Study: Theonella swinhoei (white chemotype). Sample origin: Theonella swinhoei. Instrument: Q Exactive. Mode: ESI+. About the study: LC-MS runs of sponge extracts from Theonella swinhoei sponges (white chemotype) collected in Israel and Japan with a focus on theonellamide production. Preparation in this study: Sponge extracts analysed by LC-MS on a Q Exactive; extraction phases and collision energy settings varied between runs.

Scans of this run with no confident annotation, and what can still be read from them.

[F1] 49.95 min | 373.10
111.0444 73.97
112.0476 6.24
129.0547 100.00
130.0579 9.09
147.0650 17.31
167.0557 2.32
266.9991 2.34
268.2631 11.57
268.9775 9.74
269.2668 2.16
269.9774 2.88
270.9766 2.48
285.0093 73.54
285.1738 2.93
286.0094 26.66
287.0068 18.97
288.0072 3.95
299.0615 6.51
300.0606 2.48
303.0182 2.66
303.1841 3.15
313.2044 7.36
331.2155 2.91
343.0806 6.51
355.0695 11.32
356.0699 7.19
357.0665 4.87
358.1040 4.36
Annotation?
Reads as magnesium adduct ion (MgC18H18N2O4Na+). Confidence 0.52.

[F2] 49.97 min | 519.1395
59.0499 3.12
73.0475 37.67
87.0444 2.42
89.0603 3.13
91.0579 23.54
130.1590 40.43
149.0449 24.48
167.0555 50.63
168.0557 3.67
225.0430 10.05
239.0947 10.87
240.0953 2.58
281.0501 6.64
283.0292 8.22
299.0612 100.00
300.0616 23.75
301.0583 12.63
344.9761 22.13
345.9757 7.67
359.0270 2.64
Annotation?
Likely siloxane background ion. Confidence 0.95.

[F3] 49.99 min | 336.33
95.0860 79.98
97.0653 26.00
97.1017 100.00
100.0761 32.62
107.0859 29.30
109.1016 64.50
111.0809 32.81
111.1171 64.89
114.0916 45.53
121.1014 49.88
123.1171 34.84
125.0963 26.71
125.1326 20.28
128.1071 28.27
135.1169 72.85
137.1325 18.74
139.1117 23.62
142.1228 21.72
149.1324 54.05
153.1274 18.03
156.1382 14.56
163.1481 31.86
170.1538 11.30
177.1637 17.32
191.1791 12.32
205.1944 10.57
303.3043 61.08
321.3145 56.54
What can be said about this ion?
Small ions: 135.1169 C10H15+, 128.1071 C7H14NO+, 125.1326 C9H17+, 125.0963 C8H13O+, 123.1171 C9H15+, 121.1014 C9H13+, 114.0916 C6H12NO+, 111.1171 C8H15+, 111.0809 C7H11O+, 109.1016 C8H13+, 107.0859 C8H11+, 100.0761 C5H10NO+, 97.1017 C7H13+, 97.0653 C6H9O+, 95.0860 C7H11+. Formula: undetermined. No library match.

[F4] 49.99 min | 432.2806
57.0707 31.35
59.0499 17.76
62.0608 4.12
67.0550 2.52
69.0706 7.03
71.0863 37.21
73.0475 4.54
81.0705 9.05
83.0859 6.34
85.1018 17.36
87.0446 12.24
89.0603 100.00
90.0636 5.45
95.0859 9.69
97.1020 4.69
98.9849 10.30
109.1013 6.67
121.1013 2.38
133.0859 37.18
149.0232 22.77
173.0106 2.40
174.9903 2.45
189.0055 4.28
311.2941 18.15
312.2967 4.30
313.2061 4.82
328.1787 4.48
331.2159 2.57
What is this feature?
Small ions: 109.1013 C8H13+, 95.0859 C7H11+, 89.0603 C4H9O2+, 87.0446 C4H7O2+, 85.1018 C6H13+, 83.0859 C6H11+, 81.0705 C6H9+, 71.0863 C5H11+, 69.0706 C5H9+, 59.0499 C3H7O+, 57.0707 C4H9+. Commonly read as 89.0603 (polyethylene glycol unit), though other structures fit. Formula: undetermined. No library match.

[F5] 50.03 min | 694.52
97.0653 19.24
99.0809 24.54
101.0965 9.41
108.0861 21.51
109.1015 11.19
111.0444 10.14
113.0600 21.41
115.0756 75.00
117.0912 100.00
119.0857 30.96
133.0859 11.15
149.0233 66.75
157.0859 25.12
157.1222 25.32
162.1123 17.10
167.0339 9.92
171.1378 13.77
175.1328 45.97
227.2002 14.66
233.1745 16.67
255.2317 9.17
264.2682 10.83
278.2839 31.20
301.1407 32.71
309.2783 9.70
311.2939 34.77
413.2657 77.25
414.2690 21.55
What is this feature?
Small ions: 119.0857 C9H11+, 117.0912 C6H13O2+, 115.0756 C6H11O2+, 113.0600 C6H9O2+, 111.0444 C6H7O2+, 109.1015 C8H13+, 101.0965 C6H13O+, 99.0809 C6H11O+, 97.0653 C6H9O+. Formula: undetermined. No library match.

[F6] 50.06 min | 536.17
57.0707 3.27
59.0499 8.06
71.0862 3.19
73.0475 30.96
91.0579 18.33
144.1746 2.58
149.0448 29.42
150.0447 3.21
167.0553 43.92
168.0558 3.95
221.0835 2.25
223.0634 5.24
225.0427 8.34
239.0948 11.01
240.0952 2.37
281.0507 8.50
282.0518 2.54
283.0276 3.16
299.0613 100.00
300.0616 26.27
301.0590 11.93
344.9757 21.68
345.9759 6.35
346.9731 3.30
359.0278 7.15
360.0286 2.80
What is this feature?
Likely siloxane background ion. Confidence 0.95.

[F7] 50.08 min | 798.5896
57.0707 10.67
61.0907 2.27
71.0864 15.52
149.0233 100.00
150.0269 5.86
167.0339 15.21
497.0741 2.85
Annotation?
Small ions: 71.0864 C5H11+, 57.0707 C4H9+. Formula: undetermined. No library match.

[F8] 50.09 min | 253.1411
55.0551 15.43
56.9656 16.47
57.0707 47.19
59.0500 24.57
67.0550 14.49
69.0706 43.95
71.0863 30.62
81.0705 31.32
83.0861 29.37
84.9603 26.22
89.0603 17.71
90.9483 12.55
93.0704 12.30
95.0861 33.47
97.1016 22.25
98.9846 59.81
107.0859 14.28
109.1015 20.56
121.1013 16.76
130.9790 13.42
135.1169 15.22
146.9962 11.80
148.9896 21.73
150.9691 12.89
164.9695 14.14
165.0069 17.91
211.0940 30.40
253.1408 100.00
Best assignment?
Small ions: 109.1015 C8H13+, 97.1016 C7H13+, 95.0861 C7H11+, 89.0603 C4H9O2+, 83.0861 C6H11+, 81.0705 C6H9+, 71.0863 C5H11+, 69.0706 C5H9+, 67.0550 C5H7+, 59.0500 C3H7O+, 57.0707 C4H9+, 55.0551 C4H7+. Commonly read as 89.0603 (polyethylene glycol unit), though other structures fit. Formula: undetermined. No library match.

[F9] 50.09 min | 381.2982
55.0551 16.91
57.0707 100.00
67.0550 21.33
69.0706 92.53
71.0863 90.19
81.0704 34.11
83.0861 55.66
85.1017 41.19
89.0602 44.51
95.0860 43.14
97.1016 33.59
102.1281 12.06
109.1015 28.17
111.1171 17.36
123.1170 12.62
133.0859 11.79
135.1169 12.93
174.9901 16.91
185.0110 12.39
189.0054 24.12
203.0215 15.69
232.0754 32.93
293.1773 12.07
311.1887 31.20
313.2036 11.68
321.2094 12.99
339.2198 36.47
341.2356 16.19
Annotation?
Small ions: 135.1169 C10H15+, 123.1170 C9H15+, 111.1171 C8H15+, 109.1015 C8H13+, 102.1281 C6H16N+, 97.1016 C7H13+, 95.0860 C7H11+, 89.0602 C4H9O2+, 85.1017 C6H13+, 83.0861 C6H11+, 81.0704 C6H9+, 71.0863 C5H11+, 69.0706 C5H9+, 67.0550 C5H7+, 57.0707 C4H9+, 55.0551 C4H7+. Commonly read as 89.0602 (polyethylene glycol unit), though other structures fit. Formula: undetermined. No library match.

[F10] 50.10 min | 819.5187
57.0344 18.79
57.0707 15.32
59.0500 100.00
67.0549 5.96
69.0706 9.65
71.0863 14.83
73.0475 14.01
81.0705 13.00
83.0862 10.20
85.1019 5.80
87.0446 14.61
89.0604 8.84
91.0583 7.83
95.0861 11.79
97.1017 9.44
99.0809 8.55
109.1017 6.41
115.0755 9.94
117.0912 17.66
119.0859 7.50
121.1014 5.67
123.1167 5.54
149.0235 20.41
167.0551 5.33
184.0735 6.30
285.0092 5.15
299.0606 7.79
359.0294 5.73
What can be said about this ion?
Small ions: 123.1167 C9H15+, 121.1014 C9H13+, 119.0859 C9H11+, 117.0912 C6H13O2+, 115.0755 C6H11O2+, 109.1017 C8H13+, 99.0809 C6H11O+, 97.1017 C7H13+, 95.0861 C7H11+, 89.0604 C4H9O2+, 87.0446 C4H7O2+, 85.1019 C6H13+, 83.0862 C6H11+, 81.0705 C6H9+, 71.0863 C5H11+, 69.0706 C5H9+, 67.0549 C5H7+, 59.0500 C3H7O+, 57.0707 C4H9+. Formula: undetermined. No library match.

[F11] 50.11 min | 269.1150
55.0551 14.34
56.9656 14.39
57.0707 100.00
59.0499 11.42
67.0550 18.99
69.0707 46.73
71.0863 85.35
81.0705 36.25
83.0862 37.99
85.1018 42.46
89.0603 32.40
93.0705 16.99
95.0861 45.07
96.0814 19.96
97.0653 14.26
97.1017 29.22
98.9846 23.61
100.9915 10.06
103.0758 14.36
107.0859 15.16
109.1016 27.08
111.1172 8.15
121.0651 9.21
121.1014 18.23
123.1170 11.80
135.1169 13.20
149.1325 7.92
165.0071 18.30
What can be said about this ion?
Small ions: 149.1325 C11H17+, 135.1169 C10H15+, 123.1170 C9H15+, 121.1014 C9H13+, 121.0651 C8H9O+, 111.1172 C8H15+, 109.1016 C8H13+, 107.0859 C8H11+, 103.0758 C5H11O2+, 97.1017 C7H13+, 97.0653 C6H9O+, 96.0814 C6H10N+, 95.0861 C7H11+, 93.0705 C7H9+, 89.0603 C4H9O2+, 85.1018 C6H13+, 83.0862 C6H11+, 81.0705 C6H9+, 71.0863 C5H11+, 69.0707 C5H9+, 67.0550 C5H7+, 59.0499 C3H7O+. Commonly read as 89.0603 (polyethylene glycol unit), though other structures fit. Formula: undetermined. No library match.

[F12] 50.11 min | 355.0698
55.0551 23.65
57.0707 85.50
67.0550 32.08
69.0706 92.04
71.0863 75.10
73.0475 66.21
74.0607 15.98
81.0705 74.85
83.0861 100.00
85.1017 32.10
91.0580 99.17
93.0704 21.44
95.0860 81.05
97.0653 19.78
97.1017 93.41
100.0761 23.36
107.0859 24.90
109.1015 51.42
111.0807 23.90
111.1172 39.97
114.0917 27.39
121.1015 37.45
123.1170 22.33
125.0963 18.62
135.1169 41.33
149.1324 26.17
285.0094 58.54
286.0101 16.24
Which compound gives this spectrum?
Small ions: 135.1169 C10H15+, 125.0963 C8H13O+, 123.1170 C9H15+, 121.1015 C9H13+, 114.0917 C6H12NO+, 111.1172 C8H15+, 111.0807 C7H11O+, 109.1015 C8H13+, 107.0859 C8H11+, 100.0761 C5H10NO+, 97.1017 C7H13+, 97.0653 C6H9O+, 95.0860 C7H11+, 93.0704 C7H9+, 85.1017 C6H13+, 83.0861 C6H11+, 81.0705 C6H9+, 74.0607 C3H8NO+, 71.0863 C5H11+, 69.0706 C5H9+, 67.0550 C5H7+, 57.0707 C4H9+. Formula: undetermined. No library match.

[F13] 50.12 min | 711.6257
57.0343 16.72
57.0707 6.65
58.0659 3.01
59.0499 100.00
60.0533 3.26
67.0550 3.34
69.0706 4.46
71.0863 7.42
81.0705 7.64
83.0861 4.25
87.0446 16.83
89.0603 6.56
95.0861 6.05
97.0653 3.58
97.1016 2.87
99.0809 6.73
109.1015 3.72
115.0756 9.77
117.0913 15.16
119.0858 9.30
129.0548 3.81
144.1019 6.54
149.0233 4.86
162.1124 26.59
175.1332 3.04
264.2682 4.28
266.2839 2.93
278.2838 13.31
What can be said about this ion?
Small ions: 119.0858 C9H11+, 117.0913 C6H13O2+, 115.0756 C6H11O2+, 99.0809 C6H11O+, 95.0861 C7H11+, 89.0603 C4H9O2+, 87.0446 C4H7O2+, 81.0705 C6H9+, 71.0863 C5H11+, 59.0499 C3H7O+, 57.0707 C4H9+, 57.0343 C3H5O+. Formula: undetermined. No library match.

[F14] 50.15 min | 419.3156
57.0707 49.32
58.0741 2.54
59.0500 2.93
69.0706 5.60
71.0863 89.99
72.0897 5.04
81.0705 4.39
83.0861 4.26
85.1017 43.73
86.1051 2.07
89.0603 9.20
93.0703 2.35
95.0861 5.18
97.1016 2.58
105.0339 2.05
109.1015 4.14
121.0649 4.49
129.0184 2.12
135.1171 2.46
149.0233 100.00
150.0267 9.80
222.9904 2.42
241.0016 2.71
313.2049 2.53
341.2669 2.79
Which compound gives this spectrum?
Small ions: 95.0861 C7H11+, 89.0603 C4H9O2+, 85.1017 C6H13+, 71.0863 C5H11+, 69.0706 C5H9+, 57.0707 C4H9+. Formula: undetermined. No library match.

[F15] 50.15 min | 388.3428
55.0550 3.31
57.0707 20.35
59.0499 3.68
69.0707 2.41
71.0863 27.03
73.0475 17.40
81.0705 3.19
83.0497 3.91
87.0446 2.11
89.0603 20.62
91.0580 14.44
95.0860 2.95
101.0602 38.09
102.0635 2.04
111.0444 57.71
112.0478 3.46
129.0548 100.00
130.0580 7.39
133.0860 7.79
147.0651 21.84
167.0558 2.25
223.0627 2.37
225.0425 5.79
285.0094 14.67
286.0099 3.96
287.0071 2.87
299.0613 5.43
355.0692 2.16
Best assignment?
Small ions: 129.0548 C6H9O3+, 111.0444 C6H7O2+, 101.0602 C5H9O2+, 89.0603 C4H9O2+, 71.0863 C5H11+, 57.0707 C4H9+. Commonly read as 89.0603 (polyethylene glycol unit), though other structures fit. Formula: undetermined. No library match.

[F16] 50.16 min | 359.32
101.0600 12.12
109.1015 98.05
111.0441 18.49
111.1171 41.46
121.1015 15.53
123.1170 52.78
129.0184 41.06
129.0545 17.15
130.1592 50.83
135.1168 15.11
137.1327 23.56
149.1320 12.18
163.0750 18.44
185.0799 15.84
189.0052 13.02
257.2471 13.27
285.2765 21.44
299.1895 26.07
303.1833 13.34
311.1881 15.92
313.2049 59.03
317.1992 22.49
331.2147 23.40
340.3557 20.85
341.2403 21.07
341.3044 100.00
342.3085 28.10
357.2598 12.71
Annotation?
Small ions: 137.1327 C10H17+, 135.1168 C10H15+, 130.1592 C8H20N+, 123.1170 C9H15+, 121.1015 C9H13+, 111.1171 C8H15+, 111.0441 C6H7O2+, 109.1015 C8H13+, 101.0600 C5H9O2+. Formula: undetermined. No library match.

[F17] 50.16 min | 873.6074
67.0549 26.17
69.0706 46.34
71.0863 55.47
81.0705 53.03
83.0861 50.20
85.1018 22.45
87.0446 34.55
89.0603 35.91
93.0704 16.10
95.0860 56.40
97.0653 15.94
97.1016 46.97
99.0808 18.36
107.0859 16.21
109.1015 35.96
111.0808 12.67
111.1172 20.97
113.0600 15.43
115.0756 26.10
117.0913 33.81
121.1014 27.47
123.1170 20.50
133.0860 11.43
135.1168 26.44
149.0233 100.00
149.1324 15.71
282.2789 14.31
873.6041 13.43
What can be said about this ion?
Small ions: 135.1168 C10H15+, 123.1170 C9H15+, 121.1014 C9H13+, 117.0913 C6H13O2+, 115.0756 C6H11O2+, 113.0600 C6H9O2+, 111.1172 C8H15+, 111.0808 C7H11O+, 109.1015 C8H13+, 107.0859 C8H11+, 99.0808 C6H11O+, 97.1016 C7H13+, 97.0653 C6H9O+, 95.0860 C7H11+, 93.0704 C7H9+, 89.0603 C4H9O2+, 87.0446 C4H7O2+, 85.1018 C6H13+, 83.0861 C6H11+, 81.0705 C6H9+, 71.0863 C5H11+, 69.0706 C5H9+, 67.0549 C5H7+. Commonly read as 89.0603 (polyethylene glycol unit), though other structures fit. Formula: undetermined. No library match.

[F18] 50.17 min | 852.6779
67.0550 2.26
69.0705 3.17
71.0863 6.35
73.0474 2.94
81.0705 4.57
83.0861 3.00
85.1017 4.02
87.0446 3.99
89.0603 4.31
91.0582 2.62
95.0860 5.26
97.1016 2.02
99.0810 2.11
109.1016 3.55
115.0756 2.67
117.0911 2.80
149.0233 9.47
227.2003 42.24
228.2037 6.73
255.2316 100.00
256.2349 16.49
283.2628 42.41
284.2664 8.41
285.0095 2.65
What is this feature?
Small ions: 95.0860 C7H11+, 71.0863 C5H11+. Formula: undetermined. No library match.

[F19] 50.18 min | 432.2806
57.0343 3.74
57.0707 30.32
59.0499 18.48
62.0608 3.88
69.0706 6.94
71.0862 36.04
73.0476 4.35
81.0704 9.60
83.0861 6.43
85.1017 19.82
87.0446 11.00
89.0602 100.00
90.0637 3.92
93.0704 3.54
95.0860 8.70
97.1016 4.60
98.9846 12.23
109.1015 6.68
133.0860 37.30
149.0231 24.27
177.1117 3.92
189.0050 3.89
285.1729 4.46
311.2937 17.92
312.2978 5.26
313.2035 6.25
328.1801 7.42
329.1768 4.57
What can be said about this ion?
Small ions: 109.1015 C8H13+, 95.0860 C7H11+, 89.0602 C4H9O2+, 87.0446 C4H7O2+, 85.1017 C6H13+, 83.0861 C6H11+, 81.0704 C6H9+, 71.0862 C5H11+, 69.0706 C5H9+, 59.0499 C3H7O+, 57.0707 C4H9+. Commonly read as 89.0602 (polyethylene glycol unit), though other structures fit. Formula: undetermined. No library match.
